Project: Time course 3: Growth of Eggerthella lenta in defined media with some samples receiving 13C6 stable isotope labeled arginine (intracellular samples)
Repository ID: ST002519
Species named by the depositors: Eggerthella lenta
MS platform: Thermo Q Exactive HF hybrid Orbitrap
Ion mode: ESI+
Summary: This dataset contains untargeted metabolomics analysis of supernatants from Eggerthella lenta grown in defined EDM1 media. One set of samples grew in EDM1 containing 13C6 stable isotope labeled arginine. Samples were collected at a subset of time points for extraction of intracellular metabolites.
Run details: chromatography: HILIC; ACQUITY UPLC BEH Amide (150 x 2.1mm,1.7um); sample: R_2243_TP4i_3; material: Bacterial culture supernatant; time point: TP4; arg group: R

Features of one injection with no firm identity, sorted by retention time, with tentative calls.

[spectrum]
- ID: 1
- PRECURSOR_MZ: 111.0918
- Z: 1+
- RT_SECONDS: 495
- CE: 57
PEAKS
95.0607 = 1000 "C5H7N2+ (CH4 lost)"
84.0808 = 136 "C5H10N+ (HCN lost)"
83.0603 = 94 "C4H7N2+ (C2H4 lost)"
70.0653 = 200 "C4H8N+ (C2H3N lost)"
69.0706 = 67 "C5H9+ (CH2N2 lost)"
68.0497 = 179 "C4H6N+ (C2H5N lost)"
64.0162 = 74
56.0497 = 81 "C3H6N+ (C3H5N lost)"
The ion is C6H11N2+. This scan alone may not settle the call.

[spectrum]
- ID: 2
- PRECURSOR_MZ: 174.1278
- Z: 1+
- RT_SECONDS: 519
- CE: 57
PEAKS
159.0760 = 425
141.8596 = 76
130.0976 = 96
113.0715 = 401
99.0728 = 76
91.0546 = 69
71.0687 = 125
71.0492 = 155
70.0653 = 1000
Ion formula probably C12H16N+. Some main peaks are unassigned, so the spectrum may be mixed.

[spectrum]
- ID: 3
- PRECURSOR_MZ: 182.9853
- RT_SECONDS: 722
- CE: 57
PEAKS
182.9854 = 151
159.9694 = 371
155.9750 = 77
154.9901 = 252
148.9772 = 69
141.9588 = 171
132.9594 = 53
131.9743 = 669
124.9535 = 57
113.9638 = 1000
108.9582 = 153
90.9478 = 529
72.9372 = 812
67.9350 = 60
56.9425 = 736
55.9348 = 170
Likely inorganic or metal-containing ion.
